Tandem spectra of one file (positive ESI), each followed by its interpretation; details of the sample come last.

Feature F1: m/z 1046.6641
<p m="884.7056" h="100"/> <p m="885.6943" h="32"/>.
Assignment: Ion formula probably C52H97NNaO18+. This ion alone may not settle the call. Observed at 1082 s.

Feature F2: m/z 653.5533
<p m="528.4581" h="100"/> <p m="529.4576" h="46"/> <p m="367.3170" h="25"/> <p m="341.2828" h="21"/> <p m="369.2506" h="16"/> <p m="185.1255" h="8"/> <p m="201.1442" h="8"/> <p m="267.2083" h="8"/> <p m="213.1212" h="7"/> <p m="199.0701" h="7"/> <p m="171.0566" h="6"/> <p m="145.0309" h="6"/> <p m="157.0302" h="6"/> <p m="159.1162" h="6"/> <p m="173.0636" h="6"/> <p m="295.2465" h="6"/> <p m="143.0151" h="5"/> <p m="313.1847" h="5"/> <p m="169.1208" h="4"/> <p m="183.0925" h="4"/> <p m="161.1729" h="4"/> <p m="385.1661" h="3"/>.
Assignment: Composition C43H73O4+; not identified further. A better scan would help confirm this. Observed at 1044 s.

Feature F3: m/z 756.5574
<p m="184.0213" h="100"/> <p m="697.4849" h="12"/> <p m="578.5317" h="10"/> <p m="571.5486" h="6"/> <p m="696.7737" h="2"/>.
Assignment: Ion formula probably C42H79NO8P+. A better scan would help confirm this. Observed at 1055 s.

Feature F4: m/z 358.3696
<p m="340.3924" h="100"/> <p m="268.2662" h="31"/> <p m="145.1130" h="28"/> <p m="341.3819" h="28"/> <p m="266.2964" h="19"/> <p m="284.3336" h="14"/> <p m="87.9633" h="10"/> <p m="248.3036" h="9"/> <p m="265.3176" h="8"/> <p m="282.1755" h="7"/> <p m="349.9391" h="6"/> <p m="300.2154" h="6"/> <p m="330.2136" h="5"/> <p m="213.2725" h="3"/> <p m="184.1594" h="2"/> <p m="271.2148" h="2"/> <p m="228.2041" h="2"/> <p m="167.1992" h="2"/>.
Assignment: Ion formula probably C22H48NO2+. Some main peaks are unassigned, so the spectrum may be mixed. Observed at 1095 s.

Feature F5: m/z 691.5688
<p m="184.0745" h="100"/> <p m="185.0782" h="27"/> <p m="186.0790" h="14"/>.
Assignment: Ion formula probably C38H78N2O6P+. What was isolated is the M+2 isotope of that ion. Observed at 1045 s.

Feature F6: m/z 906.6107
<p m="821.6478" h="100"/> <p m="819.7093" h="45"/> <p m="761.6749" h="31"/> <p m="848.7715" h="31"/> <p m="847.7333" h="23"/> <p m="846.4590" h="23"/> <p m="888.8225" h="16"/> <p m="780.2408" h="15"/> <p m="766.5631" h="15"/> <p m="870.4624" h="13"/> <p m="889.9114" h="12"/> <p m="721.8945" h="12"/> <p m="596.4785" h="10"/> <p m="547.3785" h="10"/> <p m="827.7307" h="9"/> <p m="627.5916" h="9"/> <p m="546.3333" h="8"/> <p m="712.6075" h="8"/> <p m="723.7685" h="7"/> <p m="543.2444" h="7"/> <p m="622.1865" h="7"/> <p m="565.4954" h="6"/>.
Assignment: Ion formula probably C47H89NO13P+. Some main peaks are unassigned, so the spectrum may be mixed. Observed at 1077 s.

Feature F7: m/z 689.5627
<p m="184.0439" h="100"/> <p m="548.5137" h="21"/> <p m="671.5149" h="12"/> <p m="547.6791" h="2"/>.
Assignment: Ion formula probably C38H78N2O6P+. A better scan would help confirm this. Observed at 1052 s.

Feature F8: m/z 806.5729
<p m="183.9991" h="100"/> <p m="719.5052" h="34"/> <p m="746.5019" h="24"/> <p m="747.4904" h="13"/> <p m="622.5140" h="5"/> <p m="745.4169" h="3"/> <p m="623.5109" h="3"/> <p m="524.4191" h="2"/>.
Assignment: Ion formula probably C46H81NO8P+. Observed at 1072 s.

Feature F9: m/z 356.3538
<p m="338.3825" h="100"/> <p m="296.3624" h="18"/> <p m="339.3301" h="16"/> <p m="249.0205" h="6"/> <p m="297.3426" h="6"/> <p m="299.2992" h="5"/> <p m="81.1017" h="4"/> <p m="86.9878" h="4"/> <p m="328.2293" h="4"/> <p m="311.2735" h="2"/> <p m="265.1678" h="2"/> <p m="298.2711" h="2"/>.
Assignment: Composition C22H46NO2+; not identified further. A better scan would help confirm this. Some main peaks are unassigned, so the spectrum may be mixed. Observed at 1097 s.

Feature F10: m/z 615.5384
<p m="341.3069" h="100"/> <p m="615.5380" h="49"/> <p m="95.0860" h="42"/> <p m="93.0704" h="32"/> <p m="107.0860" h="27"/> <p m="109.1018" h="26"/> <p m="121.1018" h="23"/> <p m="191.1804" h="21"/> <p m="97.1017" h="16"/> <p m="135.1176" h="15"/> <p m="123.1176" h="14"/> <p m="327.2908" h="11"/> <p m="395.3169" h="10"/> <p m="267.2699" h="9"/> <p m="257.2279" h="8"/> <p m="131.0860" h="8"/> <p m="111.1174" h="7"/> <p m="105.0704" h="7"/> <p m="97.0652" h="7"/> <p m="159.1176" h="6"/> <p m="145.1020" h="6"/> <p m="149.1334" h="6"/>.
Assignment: Ion formula probably C40H71O4+. Observed at 1064 s.
Annotated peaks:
  615.5380 = C40H71O4+ precursor
  395.3169 = C24H43O4+
  341.3069 = C21H41O3+
  327.2908 = C20H39O3+
  267.2699 = C18H35O+
  257.2279 = C19H29+
  191.1804 = C14H23+
  159.1176 = C12H15+
  149.1334 = C11H17+
  145.1020 = C11H13+
  135.1176 = C10H15+
  131.0860 = C10H11+
  123.1176 = C9H15+
  121.1018 = C9H13+
  111.1174 = C8H15+
  109.1018 = C8H13+
  107.0860 = C8H11+
  105.0704 = C8H9+
  97.1017 = C7H13+
  97.0652 = C6H9O+
  95.0860 = C7H11+
  93.0704 = C7H9+

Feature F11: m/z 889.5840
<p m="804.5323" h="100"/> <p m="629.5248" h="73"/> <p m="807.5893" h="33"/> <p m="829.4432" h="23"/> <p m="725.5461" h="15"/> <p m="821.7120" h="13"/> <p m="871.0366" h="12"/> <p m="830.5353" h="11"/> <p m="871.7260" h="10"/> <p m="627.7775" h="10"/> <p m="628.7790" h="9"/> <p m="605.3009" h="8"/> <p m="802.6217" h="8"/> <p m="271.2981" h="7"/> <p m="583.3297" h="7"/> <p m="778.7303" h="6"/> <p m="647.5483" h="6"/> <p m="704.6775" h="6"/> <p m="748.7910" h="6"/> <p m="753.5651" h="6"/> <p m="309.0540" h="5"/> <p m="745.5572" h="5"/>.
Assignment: A weak lead: PI 38:3, C47H85O13P, [M+H]+. A better scan would help confirm this. Observed at 1090 s.
Annotated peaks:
  830.5353 = C44H79O12P+•
  804.5323 = C46H77O9P+•
  745.5572 = C45H78O6P+
  647.5483 = C37H75O8+
  583.3297 = C27H52O11P+
  309.0540 = C14H14O6P+

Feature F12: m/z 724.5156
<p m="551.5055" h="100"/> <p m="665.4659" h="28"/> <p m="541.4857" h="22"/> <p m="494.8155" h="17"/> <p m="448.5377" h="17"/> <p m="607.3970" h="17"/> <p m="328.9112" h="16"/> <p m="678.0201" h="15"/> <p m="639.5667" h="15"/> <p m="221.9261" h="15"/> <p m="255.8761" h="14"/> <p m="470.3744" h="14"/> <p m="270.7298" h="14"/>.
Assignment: Ion formula probably C37H75NO10P+. A better scan would help confirm this. Observed at 1049 s.

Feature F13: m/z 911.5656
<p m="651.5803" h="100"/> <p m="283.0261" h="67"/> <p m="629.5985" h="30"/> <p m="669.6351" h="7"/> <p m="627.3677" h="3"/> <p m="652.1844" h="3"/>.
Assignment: Ion formula probably C47H85NaO13P+. A better scan would help confirm this. Observed at 1088 s.

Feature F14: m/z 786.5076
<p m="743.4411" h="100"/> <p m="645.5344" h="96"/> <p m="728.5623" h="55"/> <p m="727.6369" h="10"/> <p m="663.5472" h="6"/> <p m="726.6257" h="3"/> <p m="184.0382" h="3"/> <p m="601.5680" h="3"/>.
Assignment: Ion formula probably C43H74NNaO8P+. A better scan would help confirm this. Some main peaks are unassigned, so the spectrum may be mixed. Observed at 1100 s.

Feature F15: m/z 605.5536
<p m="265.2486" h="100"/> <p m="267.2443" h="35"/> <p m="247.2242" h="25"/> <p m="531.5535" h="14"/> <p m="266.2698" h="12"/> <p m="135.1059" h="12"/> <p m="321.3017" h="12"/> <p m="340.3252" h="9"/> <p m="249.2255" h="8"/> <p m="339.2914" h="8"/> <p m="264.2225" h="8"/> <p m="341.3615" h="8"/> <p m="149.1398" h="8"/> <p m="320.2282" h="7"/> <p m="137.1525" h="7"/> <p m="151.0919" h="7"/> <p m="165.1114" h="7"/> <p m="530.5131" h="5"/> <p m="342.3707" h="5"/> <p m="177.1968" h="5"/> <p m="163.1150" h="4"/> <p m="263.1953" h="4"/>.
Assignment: Ion formula probably C39H73O4+. Some main peaks are unassigned, so the spectrum may be mixed. Observed at 1055 s.

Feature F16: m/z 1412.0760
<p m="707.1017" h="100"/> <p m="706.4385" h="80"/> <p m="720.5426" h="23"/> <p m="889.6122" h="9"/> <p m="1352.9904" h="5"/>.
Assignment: Ion formula probably C76H153N2O16P2+. This ion alone may not settle the call. Some main peaks are unassigned, so the spectrum may be mixed. Observed at 1104 s.

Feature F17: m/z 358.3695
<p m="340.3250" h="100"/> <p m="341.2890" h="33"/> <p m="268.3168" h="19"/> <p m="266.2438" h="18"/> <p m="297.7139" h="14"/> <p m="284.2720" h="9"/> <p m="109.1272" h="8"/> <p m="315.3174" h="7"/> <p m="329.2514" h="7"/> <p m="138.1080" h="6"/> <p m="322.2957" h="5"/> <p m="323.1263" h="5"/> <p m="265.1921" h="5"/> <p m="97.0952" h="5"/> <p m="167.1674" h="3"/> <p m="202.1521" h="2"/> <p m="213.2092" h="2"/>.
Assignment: Ion formula probably C22H48NO2+. Observed at 1074 s.

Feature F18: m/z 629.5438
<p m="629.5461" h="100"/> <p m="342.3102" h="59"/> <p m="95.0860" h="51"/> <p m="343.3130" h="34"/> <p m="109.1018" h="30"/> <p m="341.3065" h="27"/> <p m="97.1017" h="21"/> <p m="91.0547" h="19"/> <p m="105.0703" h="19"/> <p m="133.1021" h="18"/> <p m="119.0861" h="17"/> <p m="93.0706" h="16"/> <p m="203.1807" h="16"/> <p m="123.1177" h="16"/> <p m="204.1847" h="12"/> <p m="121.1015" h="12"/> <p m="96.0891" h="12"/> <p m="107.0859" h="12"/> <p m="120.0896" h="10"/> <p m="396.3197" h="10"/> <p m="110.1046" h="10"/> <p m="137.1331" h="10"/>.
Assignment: Ion formula probably C41H71O4+. What was isolated is the M+2 isotope of that ion. Observed at 1037 s.

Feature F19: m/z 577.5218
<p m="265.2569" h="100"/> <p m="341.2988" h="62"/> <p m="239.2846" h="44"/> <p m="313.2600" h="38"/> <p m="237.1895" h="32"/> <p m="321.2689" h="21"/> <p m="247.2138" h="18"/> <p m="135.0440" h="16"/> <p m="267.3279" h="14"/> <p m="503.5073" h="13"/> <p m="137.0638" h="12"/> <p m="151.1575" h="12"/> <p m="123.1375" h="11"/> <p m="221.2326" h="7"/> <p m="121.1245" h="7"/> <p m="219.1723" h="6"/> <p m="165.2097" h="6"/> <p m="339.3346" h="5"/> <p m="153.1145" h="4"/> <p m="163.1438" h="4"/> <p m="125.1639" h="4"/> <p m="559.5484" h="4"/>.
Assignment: Composition C37H69O4+; not identified further. A better scan would help confirm this. Some main peaks are unassigned, so the spectrum may be mixed. Observed at 1042 s.

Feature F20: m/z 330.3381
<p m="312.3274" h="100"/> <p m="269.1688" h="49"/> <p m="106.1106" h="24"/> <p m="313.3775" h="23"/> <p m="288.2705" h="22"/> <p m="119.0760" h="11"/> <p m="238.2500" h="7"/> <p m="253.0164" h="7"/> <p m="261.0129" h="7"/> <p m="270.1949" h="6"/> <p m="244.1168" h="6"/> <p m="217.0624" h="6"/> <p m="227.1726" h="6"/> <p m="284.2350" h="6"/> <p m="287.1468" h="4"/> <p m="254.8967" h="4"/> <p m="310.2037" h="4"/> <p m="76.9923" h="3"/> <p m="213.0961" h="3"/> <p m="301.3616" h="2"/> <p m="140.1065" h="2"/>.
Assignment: Composition C20H44NO2+; not identified further. Observed at 1045 s.

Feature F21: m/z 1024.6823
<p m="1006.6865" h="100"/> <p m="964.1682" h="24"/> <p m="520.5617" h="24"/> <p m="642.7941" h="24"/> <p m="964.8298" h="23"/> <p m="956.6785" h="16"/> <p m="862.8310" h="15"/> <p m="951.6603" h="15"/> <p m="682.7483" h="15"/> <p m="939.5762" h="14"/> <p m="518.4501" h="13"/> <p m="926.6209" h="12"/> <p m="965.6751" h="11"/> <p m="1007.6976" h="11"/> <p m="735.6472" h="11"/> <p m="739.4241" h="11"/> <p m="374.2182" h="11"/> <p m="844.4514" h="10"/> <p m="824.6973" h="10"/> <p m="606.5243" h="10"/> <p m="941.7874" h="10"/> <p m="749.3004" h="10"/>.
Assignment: Ion formula probably C52H98NO18+. Observed at 1077 s.

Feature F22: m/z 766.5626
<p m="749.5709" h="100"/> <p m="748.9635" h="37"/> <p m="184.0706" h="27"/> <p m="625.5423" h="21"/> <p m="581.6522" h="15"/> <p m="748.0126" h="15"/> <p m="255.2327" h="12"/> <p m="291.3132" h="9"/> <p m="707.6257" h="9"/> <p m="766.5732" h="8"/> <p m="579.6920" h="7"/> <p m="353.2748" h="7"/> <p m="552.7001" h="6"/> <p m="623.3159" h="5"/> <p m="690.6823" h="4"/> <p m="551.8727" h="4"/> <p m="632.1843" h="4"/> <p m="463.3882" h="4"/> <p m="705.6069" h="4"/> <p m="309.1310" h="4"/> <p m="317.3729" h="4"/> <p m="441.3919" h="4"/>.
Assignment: Ion formula probably C40H81NO10P+. Some main peaks are unassigned, so the spectrum may be mixed. Observed at 1039 s.

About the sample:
Species: Homo sapiens
Mass spectrometer: LTQ Orbitrap Velos
Strain: HEK293T
Time: 48 h
Treatment: viral protein NSP5 plasmid
Material: cells
Study: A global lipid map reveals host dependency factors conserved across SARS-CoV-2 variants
